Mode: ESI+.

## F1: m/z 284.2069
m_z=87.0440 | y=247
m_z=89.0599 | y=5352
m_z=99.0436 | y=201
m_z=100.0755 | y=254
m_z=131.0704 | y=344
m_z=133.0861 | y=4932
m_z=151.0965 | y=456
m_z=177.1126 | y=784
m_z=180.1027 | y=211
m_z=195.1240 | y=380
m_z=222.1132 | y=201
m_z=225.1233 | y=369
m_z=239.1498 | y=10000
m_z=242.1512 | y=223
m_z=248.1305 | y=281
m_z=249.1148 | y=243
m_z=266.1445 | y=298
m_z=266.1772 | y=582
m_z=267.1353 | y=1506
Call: Ion C12H30NO6+, likely [M+NH4]+ of C12H26O6; structure open. Likely class: Organooxygen compounds. Retention time: 2.0 min.
Peak assignments: m/z 239.1498 C10H23O6+ (C2H7N lost) | m/z 151.0965 C6H15O4+ | m/z 89.0599 C4H9O2+
Ranked candidates for C12H26O6 [M+NH4]+: 3,6,9,12,15-Pentaoxaheptadecan-1-ol, CCOCCOCCOCCOCCOCCO (0.41) | none of these (0.59)

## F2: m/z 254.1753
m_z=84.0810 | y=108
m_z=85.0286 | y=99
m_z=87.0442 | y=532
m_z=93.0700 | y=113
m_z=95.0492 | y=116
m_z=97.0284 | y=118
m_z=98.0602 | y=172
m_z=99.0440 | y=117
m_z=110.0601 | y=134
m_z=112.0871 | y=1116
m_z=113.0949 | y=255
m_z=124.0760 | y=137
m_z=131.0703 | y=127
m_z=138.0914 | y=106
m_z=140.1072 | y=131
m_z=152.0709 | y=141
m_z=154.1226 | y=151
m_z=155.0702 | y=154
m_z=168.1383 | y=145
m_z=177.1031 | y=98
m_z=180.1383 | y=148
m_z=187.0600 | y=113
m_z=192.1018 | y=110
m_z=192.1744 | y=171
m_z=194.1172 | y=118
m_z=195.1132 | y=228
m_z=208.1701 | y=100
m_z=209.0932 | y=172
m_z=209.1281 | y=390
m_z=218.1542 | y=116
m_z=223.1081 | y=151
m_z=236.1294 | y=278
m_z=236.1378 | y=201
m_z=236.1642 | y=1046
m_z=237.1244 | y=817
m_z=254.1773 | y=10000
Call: Losses from the precursor: H2O to 236.1642, 2 H2O to 218.1542. Fragments with one fitting formula: 168.1383 C10H18NO+, 155.0702 C8H11O3+, 154.1226 C9H16NO+, 152.0709 C8H10NO2+, 140.1072 C8H14NO+, 138.0914 C8H12NO+, 131.0703 C6H11O3+, 124.0760 C7H10NO+, 110.0601 C6H8NO+, 99.0440 C5H7O2+, 98.0602 C5H8NO+, 97.0284 C5H5O2+, 95.0492 C6H7O+, 93.0700 C7H9+, 87.0442 C4H7O2+, 85.0286 C4H5O2+, 84.0810 C5H10N+. Retention time: 2.0 min.

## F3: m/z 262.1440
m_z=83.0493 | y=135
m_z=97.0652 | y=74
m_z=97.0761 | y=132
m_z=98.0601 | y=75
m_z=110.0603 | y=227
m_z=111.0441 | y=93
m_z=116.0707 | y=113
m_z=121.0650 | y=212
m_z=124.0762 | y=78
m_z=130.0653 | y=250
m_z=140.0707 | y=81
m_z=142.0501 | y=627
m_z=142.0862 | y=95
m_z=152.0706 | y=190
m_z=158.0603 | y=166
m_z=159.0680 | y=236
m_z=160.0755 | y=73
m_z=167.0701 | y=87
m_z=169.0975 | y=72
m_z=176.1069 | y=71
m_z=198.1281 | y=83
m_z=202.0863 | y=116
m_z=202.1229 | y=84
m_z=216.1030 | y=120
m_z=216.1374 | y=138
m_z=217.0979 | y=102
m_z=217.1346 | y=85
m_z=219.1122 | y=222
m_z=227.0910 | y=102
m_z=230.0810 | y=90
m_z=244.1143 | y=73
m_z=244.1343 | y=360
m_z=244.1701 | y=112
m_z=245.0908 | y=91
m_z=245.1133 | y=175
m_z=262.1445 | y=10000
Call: Ion C15H20NO3+, likely [M+H]+ of C15H19NO3; structure open. Retention time: 2.1 min.
Peak assignments: m/z 262.1445 C15H20NO3+ (precursor) | m/z 244.1343 C15H18NO2+ (H2O lost) | m/z 216.1030 C13H14NO2+ (C2H6O lost) | m/z 202.1229 C13H16NO+ (C2H4O2 lost) | m/z 202.0863 C12H12NO2+ (C3H8O lost) | m/z 198.1281 C14H16N+ (CH2O2 + H2O lost) | m/z 176.1069 C11H14NO+ (C4H6O2 lost) | m/z 167.0701 C9H11O3+ (C6H9N lost) | m/z 160.0755 C10H10NO+ | m/z 159.0680 C10H9NO+• | m/z 158.0603 C10H8NO+ | m/z 152.0706 C8H10NO2+ | m/z 142.0862 C7H12NO2+ | m/z 142.0501 C6H8NO3+ | m/z 140.0707 C7H10NO2+ | m/z 130.0653 C9H8N+ | m/z 124.0762 C7H10NO+ | m/z 121.0650 C8H9O+ | m/z 116.0707 C5H10NO2+ | m/z 111.0441 C6H7O2+ | m/z 110.0603 C6H8NO+ | m/z 98.0601 C5H8NO+ | m/z 97.0652 C6H9O+ | m/z 83.0493 C5H7O+

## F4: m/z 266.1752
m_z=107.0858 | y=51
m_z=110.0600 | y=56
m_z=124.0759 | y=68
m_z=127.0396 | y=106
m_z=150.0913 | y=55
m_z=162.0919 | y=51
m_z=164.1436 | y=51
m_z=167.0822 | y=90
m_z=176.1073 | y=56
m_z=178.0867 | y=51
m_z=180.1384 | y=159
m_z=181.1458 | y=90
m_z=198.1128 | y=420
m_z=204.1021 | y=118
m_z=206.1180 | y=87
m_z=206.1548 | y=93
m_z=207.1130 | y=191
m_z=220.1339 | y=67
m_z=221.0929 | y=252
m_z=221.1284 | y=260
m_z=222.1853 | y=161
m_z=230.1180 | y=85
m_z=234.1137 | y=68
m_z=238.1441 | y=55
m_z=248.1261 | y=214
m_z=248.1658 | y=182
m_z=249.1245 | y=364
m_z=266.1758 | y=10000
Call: Tentative composition C15H24NO3+. Retention time: 2.1 min.
Peak assignments: m/z 266.1758 C15H24NO3+ (precursor) | m/z 248.1658 C15H22NO2+ (H2O lost) | m/z 238.1441 C13H20NO3+ (C2H4 lost) | m/z 222.1853 C14H24NO+ (CO2 lost) | m/z 220.1339 C13H18NO2+ (C2H6O lost) | m/z 206.1548 C13H20NO+ (C2H4O2 lost) | m/z 206.1180 C12H16NO2+ (C3H8O lost) | m/z 204.1021 C12H14NO2+ (C3H10O lost) | m/z 198.1128 C10H16NO3+ (C5H8 lost) | m/z 180.1384 C11H18NO+ (C4H6O2 lost) | m/z 178.0867 C10H12NO2+ (C5H12O lost) | m/z 176.1073 C11H14NO+ (C4H10O2 lost) | m/z 164.1436 C11H18N+ | m/z 162.0919 C10H12NO+ | m/z 150.0913 C9H12NO+ | m/z 127.0396 C6H7O3+ | m/z 124.0759 C7H10NO+ | m/z 110.0600 C6H8NO+ | m/z 107.0858 C8H11+

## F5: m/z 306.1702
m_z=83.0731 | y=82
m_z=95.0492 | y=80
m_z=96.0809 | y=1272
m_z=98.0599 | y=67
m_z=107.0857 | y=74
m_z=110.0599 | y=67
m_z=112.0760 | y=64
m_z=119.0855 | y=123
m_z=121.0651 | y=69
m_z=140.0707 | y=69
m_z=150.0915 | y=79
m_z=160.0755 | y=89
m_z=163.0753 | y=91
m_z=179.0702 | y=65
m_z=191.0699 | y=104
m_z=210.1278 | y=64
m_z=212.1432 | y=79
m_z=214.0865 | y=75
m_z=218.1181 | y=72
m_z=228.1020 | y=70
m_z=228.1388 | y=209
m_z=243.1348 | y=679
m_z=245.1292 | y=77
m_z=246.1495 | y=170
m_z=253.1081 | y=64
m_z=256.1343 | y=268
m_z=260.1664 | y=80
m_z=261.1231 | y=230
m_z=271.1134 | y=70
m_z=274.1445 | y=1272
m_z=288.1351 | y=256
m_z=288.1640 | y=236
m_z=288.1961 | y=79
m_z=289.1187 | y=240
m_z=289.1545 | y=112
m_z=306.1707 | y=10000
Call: Ion C17H24NO4+, likely [M+H]+ of C17H23NO4; structure open. Retention time: 2.2 min.
Peak assignments: m/z 306.1707 C17H24NO4+ (precursor) | m/z 288.1351 C17H20O4+• | m/z 274.1445 C16H20NO3+ (CH4O lost) | m/z 256.1343 C16H18NO2+ (CH6O2 lost) | m/z 246.1495 C15H20NO2+ (C2H4O2 lost) | m/z 228.1388 C15H18NO+ (C2H6O3 lost) | m/z 228.1020 C14H14NO2+ (C3H10O2 lost) | m/z 218.1181 C13H16NO2+ (C4H8O2 lost) | m/z 212.1432 C15H18N+ (C2H6O4 lost) | m/z 210.1278 C15H16N+ (C2H8O4 lost) | m/z 191.0699 C11H11O3+ | m/z 179.0702 C10H11O3+ | m/z 163.0753 C10H11O2+ | m/z 160.0755 C10H10NO+ | m/z 150.0915 C9H12NO+ | m/z 140.0707 C7H10NO2+ | m/z 121.0651 C8H9O+ | m/z 119.0855 C9H11+ | m/z 112.0760 C6H10NO+ | m/z 110.0599 C6H8NO+ | m/z 107.0857 C8H11+ | m/z 98.0599 C5H8NO+ | m/z 96.0809 C6H10N+ | m/z 95.0492 C6H7O+
Ranked candidates for C17H23NO4 [M+H]+: COC1CC=C2CCN3CCCC4(O)COC(=O)C=C4C23C1 (0.18) | none of these (0.82)

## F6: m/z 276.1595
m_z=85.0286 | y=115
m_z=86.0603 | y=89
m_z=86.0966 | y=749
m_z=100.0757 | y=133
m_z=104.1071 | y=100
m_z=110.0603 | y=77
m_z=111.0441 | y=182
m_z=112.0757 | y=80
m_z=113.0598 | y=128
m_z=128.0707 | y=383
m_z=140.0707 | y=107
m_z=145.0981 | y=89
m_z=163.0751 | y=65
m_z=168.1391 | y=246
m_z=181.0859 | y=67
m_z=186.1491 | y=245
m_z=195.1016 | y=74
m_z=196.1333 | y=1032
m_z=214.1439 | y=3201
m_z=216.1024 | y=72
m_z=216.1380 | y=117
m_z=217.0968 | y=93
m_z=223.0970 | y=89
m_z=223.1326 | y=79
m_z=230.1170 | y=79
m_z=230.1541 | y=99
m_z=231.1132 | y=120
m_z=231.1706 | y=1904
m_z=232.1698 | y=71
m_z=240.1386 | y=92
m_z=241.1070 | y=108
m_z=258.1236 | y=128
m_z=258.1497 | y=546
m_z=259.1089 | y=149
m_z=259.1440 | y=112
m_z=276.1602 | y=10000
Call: Tentative composition C16H22NO3+. Retention time: 2.2 min.

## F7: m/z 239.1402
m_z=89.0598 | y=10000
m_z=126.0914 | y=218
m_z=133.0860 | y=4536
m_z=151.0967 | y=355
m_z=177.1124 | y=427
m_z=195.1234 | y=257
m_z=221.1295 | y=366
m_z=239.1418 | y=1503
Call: Ion C12H19N2O3+, likely [M+H]+ of C12H18N2O3; structure open. Retention time: 2.2 min.
Ranked candidates for C12H18N2O3 [M+H]+: Secobarbital, C=CCC1(C(C)CCC)C(O)=NC(=O)N=C1O (0.15) | none of these (0.85)

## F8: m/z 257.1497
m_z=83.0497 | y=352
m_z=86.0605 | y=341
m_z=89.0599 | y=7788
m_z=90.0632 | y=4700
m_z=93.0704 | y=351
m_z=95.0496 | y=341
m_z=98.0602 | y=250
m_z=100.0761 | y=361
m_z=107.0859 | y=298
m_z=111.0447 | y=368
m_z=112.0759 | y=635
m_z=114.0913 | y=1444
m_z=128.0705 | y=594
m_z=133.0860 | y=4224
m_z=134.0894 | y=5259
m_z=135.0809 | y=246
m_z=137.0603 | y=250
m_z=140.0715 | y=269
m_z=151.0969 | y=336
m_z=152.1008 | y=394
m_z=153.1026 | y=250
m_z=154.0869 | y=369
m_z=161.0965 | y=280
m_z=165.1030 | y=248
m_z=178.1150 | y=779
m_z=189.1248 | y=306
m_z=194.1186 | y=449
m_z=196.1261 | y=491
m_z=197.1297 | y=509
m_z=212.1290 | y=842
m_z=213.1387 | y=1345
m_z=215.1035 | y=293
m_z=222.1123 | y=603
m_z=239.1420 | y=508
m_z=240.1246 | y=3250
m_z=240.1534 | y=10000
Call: The ion is C12H21N2O4+. This ion alone may not settle the call. Retention time: 2.2 min.

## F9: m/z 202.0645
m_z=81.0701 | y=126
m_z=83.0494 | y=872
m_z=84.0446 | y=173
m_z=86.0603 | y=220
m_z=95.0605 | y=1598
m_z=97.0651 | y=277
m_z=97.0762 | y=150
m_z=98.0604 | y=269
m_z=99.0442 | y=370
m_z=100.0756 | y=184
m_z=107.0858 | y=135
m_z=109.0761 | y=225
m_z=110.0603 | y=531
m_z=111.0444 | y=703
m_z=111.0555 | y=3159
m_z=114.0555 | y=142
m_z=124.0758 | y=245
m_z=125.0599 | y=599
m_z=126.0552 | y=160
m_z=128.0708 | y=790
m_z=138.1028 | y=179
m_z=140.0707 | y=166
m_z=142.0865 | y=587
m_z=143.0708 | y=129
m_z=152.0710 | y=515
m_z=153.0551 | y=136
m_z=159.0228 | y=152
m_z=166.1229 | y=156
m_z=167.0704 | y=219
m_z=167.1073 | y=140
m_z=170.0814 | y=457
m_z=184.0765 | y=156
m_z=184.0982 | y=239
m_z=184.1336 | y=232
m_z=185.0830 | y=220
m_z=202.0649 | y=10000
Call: Tentative composition C7H12N3O2S+. Retention time: 2.3 min.
Peak assignments: m/z 202.0649 C7H12N3O2S+ (precursor) | m/z 159.0228 C5H7N2O2S+ (C2H5N lost) | m/z 142.0865 C7H12NO2+ (N2S lost) | m/z 140.0707 C7H10NO2+ (H2N2S lost) | m/z 138.1028 C7H12N3+ (O2S lost) | m/z 128.0708 C6H10NO2+ (CH2N2S lost) | m/z 126.0552 C6H8NO2+ (CH4N2S lost) | m/z 124.0758 C7H10NO+ (H2N2OS lost) | m/z 114.0555 C5H8NO2+ (C2H4N2S lost) | m/z 111.0555 C5H7N2O+ (C2H5NOS lost) | m/z 111.0444 C6H7O2+ (CH5N3S lost) | m/z 110.0603 C6H8NO+ (CH4N2OS lost) | m/z 109.0761 C6H9N2+ (CH3NO2S lost) | m/z 100.0756 C5H10NO+ | m/z 99.0442 C5H7O2+ | m/z 98.0604 C5H8NO+ | m/z 97.0762 C5H9N2+ | m/z 95.0605 C5H7N2+ | m/z 86.0603 C4H8NO+ | m/z 84.0446 C4H6NO+ | m/z 83.0494 C5H7O+

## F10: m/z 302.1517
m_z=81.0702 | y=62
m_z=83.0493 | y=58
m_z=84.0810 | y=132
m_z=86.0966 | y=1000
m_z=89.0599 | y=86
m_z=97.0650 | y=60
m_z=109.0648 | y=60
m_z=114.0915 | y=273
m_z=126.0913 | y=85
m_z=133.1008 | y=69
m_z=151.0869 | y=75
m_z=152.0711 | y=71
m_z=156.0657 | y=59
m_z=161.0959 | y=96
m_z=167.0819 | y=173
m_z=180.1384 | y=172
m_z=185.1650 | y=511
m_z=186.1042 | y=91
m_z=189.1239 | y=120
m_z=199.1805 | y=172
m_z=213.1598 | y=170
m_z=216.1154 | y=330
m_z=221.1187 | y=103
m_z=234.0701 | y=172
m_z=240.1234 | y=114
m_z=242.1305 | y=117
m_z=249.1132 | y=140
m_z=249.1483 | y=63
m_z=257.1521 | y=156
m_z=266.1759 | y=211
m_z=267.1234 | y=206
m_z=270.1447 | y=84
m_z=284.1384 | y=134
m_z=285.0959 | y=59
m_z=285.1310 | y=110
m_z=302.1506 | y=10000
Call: Losses from the precursor: HCl to 266.1759, C2H4O2 to 242.1305. Fragments with one fitting formula: 167.0819 C8H11N2O2+, 161.0959 C11H13O+, 156.0657 C7H10NO3+, 152.0711 C8H10NO2+, 151.0869 C8H11N2O+, 126.0913 C7H12NO+, 114.0915 C6H12NO+, 109.0648 C7H9O+, 97.0650 C6H9O+, 89.0599 C4H9O2+, 86.0966 C5H12N+, 84.0810 C5H10N+, 83.0493 C5H7O+, 81.0702 C6H9+. Often a marker: 86.0966 (leucine or isoleucine immonium); isomers are possible. Retention time: 2.3 min.

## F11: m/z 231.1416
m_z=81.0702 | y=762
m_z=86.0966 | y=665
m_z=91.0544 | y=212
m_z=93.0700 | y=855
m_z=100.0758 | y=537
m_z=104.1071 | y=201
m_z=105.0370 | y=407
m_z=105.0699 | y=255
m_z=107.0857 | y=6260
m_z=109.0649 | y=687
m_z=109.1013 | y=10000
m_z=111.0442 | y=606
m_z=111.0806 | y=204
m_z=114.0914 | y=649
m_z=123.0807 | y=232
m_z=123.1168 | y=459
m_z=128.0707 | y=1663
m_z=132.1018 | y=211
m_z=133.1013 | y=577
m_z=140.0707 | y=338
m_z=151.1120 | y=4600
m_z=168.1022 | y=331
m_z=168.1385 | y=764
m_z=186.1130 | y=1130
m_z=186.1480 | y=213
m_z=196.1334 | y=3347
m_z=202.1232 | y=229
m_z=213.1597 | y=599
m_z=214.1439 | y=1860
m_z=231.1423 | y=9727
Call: Tentative composition C12H23O2S+. The call may need more than this one scan. Retention time: 2.3 min.
Peak assignments: m/z 231.1423 C12H23O2S+ (precursor) | m/z 151.1120 C10H15O+ (C2H8OS lost) | m/z 123.1168 C9H15+ | m/z 111.0442 C6H7O2+ | m/z 109.1013 C8H13+ | m/z 109.0649 C7H9O+ | m/z 107.0857 C8H11+ | m/z 105.0370 C4H9OS+ | m/z 93.0700 C7H9+ | m/z 81.0702 C6H9+

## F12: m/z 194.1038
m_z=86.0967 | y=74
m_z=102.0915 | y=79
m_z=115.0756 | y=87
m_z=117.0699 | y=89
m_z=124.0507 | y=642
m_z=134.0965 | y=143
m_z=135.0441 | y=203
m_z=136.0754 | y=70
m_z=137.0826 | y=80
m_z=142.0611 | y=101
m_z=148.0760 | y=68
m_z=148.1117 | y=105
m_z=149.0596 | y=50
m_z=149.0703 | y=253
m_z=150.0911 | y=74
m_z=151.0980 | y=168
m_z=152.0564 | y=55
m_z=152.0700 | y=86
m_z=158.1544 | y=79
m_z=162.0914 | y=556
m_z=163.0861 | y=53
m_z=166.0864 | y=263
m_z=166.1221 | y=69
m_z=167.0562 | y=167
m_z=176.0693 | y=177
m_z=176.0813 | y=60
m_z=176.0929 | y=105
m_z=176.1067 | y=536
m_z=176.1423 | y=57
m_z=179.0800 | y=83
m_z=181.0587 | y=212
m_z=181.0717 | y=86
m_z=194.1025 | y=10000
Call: Ion C8H12N5O+, likely [M+H]+ of C8H11N5O; structure open. Retention time: 2.3 min.

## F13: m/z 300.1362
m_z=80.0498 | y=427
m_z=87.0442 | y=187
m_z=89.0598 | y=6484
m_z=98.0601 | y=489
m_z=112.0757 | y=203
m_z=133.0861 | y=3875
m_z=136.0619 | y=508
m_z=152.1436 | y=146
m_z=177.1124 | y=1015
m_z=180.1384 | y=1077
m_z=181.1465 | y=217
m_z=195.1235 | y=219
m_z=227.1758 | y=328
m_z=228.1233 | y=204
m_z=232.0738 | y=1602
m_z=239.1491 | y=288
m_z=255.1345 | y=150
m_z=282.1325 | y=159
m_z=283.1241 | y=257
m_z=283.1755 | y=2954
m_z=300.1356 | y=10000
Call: Losses from the precursor: C5H8 to 232.0738. Fragments with one fitting formula: 98.0601 C5H8NO+, 89.0598 C4H9O2+, 80.0498 C5H6N+. Often a marker: 89.0598 (polyethylene glycol unit); isomers are possible. Retention time: 2.4 min.

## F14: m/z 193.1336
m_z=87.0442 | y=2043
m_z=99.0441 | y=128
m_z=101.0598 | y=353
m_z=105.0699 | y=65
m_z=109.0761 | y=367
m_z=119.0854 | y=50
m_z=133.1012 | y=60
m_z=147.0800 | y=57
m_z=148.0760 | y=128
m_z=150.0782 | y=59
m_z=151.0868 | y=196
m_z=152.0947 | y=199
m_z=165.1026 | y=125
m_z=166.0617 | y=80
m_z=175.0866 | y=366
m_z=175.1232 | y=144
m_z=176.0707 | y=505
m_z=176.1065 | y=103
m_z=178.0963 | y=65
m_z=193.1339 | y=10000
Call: The ion is C11H17N2O+. Retention time: 2.4 min.

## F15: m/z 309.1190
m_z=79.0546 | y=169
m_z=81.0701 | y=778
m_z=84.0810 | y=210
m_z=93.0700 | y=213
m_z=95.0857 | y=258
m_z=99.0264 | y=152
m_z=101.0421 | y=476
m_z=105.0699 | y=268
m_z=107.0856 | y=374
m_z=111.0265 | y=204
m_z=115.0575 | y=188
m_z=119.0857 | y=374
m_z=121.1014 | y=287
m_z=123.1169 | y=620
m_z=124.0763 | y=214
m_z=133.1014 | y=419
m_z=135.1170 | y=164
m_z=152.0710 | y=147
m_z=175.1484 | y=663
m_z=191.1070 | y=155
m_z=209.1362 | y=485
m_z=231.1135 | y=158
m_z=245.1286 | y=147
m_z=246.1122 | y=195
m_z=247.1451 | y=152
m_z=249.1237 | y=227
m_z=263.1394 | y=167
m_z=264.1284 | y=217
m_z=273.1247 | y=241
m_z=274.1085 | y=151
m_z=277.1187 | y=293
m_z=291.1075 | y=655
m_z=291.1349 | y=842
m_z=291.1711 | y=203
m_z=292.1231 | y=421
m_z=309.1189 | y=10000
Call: Losses from the precursor: H2O to 291.1075. Fragments with one fitting formula: 152.0710 C8H10NO2+, 123.1169 C9H15+, 107.0856 C8H11+, 105.0699 C8H9+, 95.0857 C7H11+, 93.0700 C7H9+, 84.0810 C5H10N+, 81.0701 C6H9+, 79.0546 C6H7+. Often a marker: 84.0810 (lysine or pipecolate immonium); isomers are possible. Retention time: 2.4 min.

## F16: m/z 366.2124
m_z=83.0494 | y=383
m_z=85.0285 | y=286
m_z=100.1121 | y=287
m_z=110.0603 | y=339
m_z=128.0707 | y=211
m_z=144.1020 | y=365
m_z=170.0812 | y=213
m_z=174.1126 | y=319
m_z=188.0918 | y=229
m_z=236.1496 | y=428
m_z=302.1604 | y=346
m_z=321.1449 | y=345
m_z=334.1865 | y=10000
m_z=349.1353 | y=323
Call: Ion C16H32NO8+, likely [M+H]+ of C16H31NO8; structure open. Retention time: 2.4 min.
Peak assignments: m/z 334.1865 C15H28NO7+ (CH4O lost) | m/z 236.1496 C10H22NO5+

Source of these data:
Source given for the study: Ocean Environmental Samples
Mass spectrometer: Q Exactive
Study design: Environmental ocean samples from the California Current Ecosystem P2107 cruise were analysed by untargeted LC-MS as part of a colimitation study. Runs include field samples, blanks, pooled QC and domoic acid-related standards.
This injection: method: Q Exactive
Data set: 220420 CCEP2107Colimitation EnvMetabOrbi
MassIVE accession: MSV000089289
